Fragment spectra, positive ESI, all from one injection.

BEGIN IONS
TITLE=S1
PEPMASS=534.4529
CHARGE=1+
95.086 74 C7H11+
95.134 21
109.101 60 C8H13+
111.117 36 C8H15+
123.117 50 C9H15+
154.060 26
195.038 27
209.115 31
216.001 26
264.268 44 C18H34N+
266.285 100 C18H36N+
281.025 28
296.331 27 C20H42N+
308.334 44
315.267 29 C22H35O+
324.169 28
449.137 31
506.562 33
END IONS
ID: Tentative composition C33H60NO4+. Estimated probability 0.61. Observed at 66.6 min.

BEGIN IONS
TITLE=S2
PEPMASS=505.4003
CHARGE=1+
93.069 25 C7H9+
95.085 29 C7H11+
96.081 36 C6H10N+
97.101 14 C7H13+
99.080 4 C6H11O+
107.085 30 C8H11+
109.089 5
109.101 23 C8H13+
110.096 27 C7H12N+
111.117 7 C8H15+
115.963 3
121.101 43 C9H13+
122.104 4
123.117 24 C9H15+
124.112 5 C8H14N+
135.117 9 C10H15+
137.133 15 C10H17+
151.130 3
151.148 10 C11H19+
163.148 17 C12H19+
173.799 3
180.175 100 C12H22N+
181.179 12
182.191 3
208.206 21 C14H26N+
211.913 4
236.237 5 C16H30N+
258.918 4
389.787 4
391.478 3
400.770 4
402.109 4
409.305 3
END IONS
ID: Tentative composition C30H53N2O4+. A better scan would help confirm this. Estimated probability 0.79. Observed at 66.8 min.

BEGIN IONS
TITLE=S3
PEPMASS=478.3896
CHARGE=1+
95.085 31 C7H11+
97.048 17
97.101 33 C7H13+
102.127 100 C6H16N+
109.101 31 C8H13+
123.117 37 C9H15+
141.818 16
156.174 27 C10H22N+
208.024 16
227.270 18
268.300 24 C18H38N+
336.363 36 C23H46N+
398.991 16
430.404 18
END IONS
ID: Tentative composition C29H52NO4+. Estimated probability 0.81. Observed at 66.9 min.

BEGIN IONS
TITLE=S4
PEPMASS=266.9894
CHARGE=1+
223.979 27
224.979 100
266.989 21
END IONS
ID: Reads as inorganic or metal-containing ion. Estimated probability 0.80. Observed at 67.3 min.

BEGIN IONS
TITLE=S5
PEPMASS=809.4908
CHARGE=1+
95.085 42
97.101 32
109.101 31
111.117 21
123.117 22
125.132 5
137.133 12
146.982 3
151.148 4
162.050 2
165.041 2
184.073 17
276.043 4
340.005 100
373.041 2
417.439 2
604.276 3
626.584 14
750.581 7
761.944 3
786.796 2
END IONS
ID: Small ions: 137.133 C10H17+, 123.117 C9H15+, 111.117 C8H15+, 109.101 C8H13+, 97.101 C7H13+, 95.085 C7H11+. Observed at 67.4 min.

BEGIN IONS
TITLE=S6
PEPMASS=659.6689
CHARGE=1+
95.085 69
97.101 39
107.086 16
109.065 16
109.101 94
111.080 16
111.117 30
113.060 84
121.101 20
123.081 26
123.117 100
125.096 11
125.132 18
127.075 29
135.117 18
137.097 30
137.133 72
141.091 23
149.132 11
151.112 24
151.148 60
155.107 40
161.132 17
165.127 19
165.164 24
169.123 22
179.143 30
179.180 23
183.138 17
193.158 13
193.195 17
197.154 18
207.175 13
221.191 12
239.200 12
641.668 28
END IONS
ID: Candidate ion formulas, none certain: C45H87O2+ (96% of fragment height). Under C45H87O2+: peaks explained: 239.200 C15H27O2+, 221.191 C15H25O+, 207.175 C14H23O+, 197.154 C12H21O2+, 193.195 C14H25+, 183.138 C11H19O2+, 179.180 C13H23+, 179.143 C12H19O+, 169.123 C10H17O2+, 165.164 C12H21+, 165.127 C11H17O+, 161.132 C12H17+, 155.107 C9H15O2+, 151.148 C11H19+, 151.112 C10H15O+, 149.132 C11H17+, 141.091 C8H13O2+, 137.133 C10H17+, 137.097 C9H13O+, 135.117 C10H15+, 127.075 C7H11O2+, 125.132 C9H17+, 125.096 C8H13O+, 123.117 C9H15+, 123.081 C8H11O+, 121.101 C9H13+, 113.060 C6H9O2+, 111.117 C8H15+, 111.080 C7H11O+, 109.101 C8H13+, 109.065 C7H9O+, 107.086 C8H11+, 97.101 C7H13+, 95.085 C7H11+. Observed at 68.1 min.

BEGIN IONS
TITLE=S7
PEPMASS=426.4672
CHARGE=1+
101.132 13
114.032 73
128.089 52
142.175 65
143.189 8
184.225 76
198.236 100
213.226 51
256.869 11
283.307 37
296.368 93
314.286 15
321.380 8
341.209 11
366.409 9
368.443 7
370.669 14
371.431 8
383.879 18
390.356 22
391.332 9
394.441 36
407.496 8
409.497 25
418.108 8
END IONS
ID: Tentative composition C28H60NO+. Much of the strong signal is not assigned to this ion. Observed at 68.3 min.

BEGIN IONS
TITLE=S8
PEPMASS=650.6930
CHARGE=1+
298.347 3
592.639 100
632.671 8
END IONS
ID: Reads as inorganic or metal-containing ion. A better scan would help confirm this. Estimated probability 0.78. Observed at 68.4 min.

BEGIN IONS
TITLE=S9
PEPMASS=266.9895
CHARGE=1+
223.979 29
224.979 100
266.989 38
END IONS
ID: Reads as inorganic or metal-containing ion. Estimated probability 0.80. Observed at 68.5 min.

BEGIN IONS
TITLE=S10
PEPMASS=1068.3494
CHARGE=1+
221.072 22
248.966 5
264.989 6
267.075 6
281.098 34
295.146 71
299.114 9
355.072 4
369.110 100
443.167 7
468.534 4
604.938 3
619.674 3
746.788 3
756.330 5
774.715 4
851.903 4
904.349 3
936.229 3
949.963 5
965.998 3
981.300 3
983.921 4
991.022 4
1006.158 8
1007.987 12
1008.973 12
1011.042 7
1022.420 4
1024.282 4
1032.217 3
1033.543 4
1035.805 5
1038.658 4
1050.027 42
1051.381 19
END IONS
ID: Reads as siloxane background ion. A better scan would help confirm this. Estimated probability 0.93. Observed at 69.0 min.

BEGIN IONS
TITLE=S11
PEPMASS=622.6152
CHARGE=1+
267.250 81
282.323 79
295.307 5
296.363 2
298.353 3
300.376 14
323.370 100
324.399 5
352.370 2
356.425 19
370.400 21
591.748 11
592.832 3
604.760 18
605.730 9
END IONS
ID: Tentative composition C40H80NO3+. A better scan would help confirm this. Observed at 69.1 min.

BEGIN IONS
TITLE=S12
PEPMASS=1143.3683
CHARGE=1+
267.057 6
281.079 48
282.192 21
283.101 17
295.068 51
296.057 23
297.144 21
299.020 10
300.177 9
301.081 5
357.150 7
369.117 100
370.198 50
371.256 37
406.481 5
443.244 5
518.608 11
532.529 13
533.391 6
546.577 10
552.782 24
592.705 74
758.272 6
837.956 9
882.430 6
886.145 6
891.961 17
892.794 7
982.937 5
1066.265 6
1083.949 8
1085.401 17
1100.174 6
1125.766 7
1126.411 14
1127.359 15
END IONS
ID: Reads as siloxane background ion. A better scan would help confirm this. Estimated probability 0.93. Observed at 69.5 min.

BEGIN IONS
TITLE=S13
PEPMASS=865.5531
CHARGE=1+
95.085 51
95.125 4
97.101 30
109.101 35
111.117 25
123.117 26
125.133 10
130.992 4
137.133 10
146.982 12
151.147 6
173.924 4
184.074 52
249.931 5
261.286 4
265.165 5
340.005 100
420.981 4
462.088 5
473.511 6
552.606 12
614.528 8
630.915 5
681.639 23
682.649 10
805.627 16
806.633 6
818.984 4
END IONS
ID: Small ions: 151.147 C11H19+, 137.133 C10H17+, 125.133 C9H17+, 123.117 C9H15+, 111.117 C8H15+, 109.101 C8H13+, 97.101 C7H13+, 95.085 C7H11+. Observed at 69.7 min.

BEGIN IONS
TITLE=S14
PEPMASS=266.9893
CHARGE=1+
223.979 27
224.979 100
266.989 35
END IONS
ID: Reads as inorganic or metal-containing ion. Estimated probability 0.80. Observed at 69.7 min.

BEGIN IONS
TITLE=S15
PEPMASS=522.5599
95.086 1 C7H11+
97.101 1 C7H13+
109.101 1 C8H13+
141.128 2 C9H17O+
198.221 1 C13H28N+
254.284 4 C17H36N+
268.301 2 C18H38N+
282.317 2 C19H40N+
296.332 1 C20H42N+
300.328 1 C19H42NO+
492.551 12 C34H70N+
504.554 1
522.558 100 precursor
END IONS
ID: Tentative composition C35H72NO+. Estimated probability 0.78. Observed at 69.8 min.

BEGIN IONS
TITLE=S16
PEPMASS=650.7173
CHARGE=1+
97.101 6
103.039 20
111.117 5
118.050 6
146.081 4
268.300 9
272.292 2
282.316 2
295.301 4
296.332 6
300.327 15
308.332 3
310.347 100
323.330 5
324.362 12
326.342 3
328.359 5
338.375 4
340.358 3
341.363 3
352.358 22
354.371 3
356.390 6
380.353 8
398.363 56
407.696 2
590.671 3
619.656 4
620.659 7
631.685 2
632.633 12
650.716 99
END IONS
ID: Reads as inorganic or metal-containing ion. A better scan would help confirm this. Estimated probability 0.66. Observed at 70.2 min.

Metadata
Sample origin: Homo sapiens
MS platform: LTQ Orbitrap Velos
Material: primary lung fibroblasts
Method: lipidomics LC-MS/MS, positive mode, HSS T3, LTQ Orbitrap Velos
Treatment: mock infection (no virus)
Time: 0 h
Study: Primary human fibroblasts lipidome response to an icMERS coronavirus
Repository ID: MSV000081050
